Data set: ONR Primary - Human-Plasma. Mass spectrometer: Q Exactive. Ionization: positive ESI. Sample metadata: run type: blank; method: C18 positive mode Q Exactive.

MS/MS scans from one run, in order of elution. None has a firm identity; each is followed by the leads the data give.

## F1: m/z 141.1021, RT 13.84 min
(55.0547,10) = C4H7+ | (56.0499,5) = C3H6N+ | (58.0656,18) = C3H8N+ | (59.0608,31) = C2H7N2+ | (60.0448,13) = C2H6NO+ | (69.0450,15) = C3H5N2+ | (74.0966,20) = C4H12N+ | (82.0652,14) = C5H8N+ | (83.0493,16) = C5H7O+ | (83.0603,5) = C4H7N2+ | (83.0855,7) = C6H11+ | (98.0713,15) | (98.0965,12) = C6H12N+ | (99.0555,6) = C4H7N2O+ | (99.0916,68) = C5H11N2+ | (100.0756,16) = C5H10NO+ | (100.1120,15) | (113.1071,8) = C6H13N2+ | (118.9673,26) | (122.0712,10) | (123.0917,5) = C7H11N2+ | (141.1021,100) = C7H13N2O+ precursor
Annotation: Likely formula C7H12N2O ([M+H]+, ion C7H13N2O+). Estimated probability 0.90.

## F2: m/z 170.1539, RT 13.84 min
(59.0607,5) | (60.0448,31) = C2H6NO+ | (69.0702,46) = C5H9+ | (70.0654,6) = C4H8N+ | (70.9581,5) | (72.0447,5) = C3H6NO+ | (72.0809,4) | (72.9374,7) | (84.0557,5) | (88.9685,10) | (89.0708,5) | (90.9477,4) | (111.0916,10) | (111.1167,22) = C8H15+ | (112.0755,5) = C6H10NO+ | (128.0818,4) | (128.1433,100) = C8H18N+ | (128.9507,53) | (129.1470,4) | (146.9613,38) | (147.9689,6) | (170.1538,75) = C10H20NO+ precursor
Annotation: Best ion formula, uncertain: C10H20NO+. A better scan would help confirm this. Estimated probability 0.69.

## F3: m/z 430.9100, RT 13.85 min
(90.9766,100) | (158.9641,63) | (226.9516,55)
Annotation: Likely inorganic or metal-containing ion. Estimated probability 0.80.

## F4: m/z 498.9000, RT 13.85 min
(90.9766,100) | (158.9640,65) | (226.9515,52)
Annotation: Likely salt cluster ion: C7H3O10F6Na6+. Estimated probability 0.96.

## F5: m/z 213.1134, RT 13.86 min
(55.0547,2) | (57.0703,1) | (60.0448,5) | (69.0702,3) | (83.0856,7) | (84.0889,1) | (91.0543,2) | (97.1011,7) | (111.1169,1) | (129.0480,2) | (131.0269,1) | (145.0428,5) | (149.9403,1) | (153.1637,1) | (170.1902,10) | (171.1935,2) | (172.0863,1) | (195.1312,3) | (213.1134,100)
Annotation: Best ion formula, uncertain: C12H13N4+. This ion alone may not settle the call.

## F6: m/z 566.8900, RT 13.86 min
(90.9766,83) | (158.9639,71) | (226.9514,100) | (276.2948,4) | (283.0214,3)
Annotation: Likely inorganic or metal-containing ion. Estimated probability 0.80.

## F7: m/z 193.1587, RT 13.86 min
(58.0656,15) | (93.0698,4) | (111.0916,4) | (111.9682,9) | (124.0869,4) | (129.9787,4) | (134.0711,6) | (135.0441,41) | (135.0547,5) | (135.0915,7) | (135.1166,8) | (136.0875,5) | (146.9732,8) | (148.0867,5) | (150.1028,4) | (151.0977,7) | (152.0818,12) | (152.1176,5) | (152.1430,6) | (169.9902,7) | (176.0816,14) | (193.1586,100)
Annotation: Best ion formula, uncertain: C13H21O+. This spectrum alone may not be enough to confirm it.

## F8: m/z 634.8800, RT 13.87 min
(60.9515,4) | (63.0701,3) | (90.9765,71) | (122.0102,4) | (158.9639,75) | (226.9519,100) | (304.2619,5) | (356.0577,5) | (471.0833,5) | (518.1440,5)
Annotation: Likely inorganic or metal-containing ion. Estimated probability 0.80.

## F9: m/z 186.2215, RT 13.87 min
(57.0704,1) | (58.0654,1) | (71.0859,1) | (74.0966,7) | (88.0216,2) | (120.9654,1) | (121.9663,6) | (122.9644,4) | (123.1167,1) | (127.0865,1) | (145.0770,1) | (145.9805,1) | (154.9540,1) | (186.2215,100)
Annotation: Best ion formula, uncertain: C12H28N+.

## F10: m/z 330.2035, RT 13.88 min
(83.0604,11) = C4H7N2+ | (124.0869,98) = C6H10N3+ | (125.0709,5) = C6H9N2O+ | (125.0902,3) | (148.0869,16) = C8H10N3+ | (165.1135,96) = C8H13N4+ | (166.0976,20) = C8H12N3O+ | (166.1169,3) | (207.1241,100) = C10H15N4O+ | (208.1276,6) | (230.1403,9) = C12H16N5+
Annotation: Best ion formula, uncertain: C16H24N7O+. This ion alone may not settle the call. Estimated probability 0.75.

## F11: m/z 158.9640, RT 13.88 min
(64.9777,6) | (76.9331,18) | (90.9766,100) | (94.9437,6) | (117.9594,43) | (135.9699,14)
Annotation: Likely inorganic or metal-containing ion. Estimated probability 0.80.

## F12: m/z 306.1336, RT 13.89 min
(55.0546,13) = C4H7+ | (69.0701,3) | (83.0856,27) = C6H11+ | (90.9766,40) | (97.1011,15) = C7H13+ | (167.9935,100) = C7H6NS2+ | (306.1340,29) = C17H24NS2+ precursor
Annotation: Best ion formula, uncertain: C17H24NS2+. Estimated probability 0.51.

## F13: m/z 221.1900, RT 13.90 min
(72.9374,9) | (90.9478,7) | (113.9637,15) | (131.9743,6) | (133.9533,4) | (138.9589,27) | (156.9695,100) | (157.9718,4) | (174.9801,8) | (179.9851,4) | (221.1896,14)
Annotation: Likely inorganic or metal-containing ion. Estimated probability 0.80.

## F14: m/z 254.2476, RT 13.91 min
(55.0546,7) = C4H7+ | (57.0703,9) = C4H9+ | (60.0449,18) = C2H6NO+ | (69.0702,25) = C5H9+ | (71.0857,4) = C5H11+ | (80.9479,2) | (83.0856,21) = C6H11+ | (85.1012,2) = C6H13+ | (97.1012,13) = C7H13+ | (100.0756,4) = C5H10NO+ | (111.1168,8) = C8H15+ | (117.9593,9) | (125.1324,5) = C9H17+ | (172.0865,2) | (195.2106,2) | (208.8835,2) | (212.2372,40) = C14H30N+ | (213.1144,2) | (213.2406,2) | (220.8847,1) | (231.8993,4) | (254.2476,100) = C16H32NO+ precursor
Annotation: Likely formula C16H31NO ([M+H]+, ion C16H32NO+). Estimated probability 0.80.

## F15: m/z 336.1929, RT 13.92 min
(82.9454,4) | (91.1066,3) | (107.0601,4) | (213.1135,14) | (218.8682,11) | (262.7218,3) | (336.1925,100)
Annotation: Best ion formula, uncertain: C18H22N7+.

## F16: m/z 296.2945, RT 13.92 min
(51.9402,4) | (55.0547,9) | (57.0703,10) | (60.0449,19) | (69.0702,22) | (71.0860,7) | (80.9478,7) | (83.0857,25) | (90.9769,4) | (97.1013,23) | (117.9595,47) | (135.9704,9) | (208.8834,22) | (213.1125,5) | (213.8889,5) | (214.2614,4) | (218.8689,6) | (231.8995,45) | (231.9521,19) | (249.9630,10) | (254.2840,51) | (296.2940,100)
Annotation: Best ion formula, uncertain: C19H38NO+. This spectrum alone may not be enough to confirm it.

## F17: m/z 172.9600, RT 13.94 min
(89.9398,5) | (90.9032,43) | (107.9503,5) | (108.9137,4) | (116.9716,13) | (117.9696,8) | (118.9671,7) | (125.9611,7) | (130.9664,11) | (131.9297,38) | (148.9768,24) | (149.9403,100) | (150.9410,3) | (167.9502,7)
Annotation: Likely inorganic or metal-containing ion. Estimated probability 0.80.

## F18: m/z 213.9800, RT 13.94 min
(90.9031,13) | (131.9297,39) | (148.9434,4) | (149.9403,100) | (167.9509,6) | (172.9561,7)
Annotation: Likely inorganic or metal-containing ion. Estimated probability 0.80.

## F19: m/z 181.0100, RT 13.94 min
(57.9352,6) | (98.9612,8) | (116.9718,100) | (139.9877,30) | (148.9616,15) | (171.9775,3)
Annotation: Likely inorganic or metal-containing ion. Estimated probability 0.80.

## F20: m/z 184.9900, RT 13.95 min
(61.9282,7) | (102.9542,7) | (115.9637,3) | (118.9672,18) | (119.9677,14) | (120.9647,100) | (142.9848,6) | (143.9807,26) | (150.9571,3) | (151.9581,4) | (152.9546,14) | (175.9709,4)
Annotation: Likely inorganic or metal-containing ion. Estimated probability 0.80.

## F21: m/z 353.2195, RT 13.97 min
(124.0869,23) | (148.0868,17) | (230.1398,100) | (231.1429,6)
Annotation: No confident formula. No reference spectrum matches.

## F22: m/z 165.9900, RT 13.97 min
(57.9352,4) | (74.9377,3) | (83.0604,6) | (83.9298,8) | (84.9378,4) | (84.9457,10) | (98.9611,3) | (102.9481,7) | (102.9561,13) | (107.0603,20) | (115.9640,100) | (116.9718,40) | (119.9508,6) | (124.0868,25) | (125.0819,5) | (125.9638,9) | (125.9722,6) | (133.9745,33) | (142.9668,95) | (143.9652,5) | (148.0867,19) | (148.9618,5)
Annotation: Likely inorganic or metal-containing ion. Estimated probability 0.80.
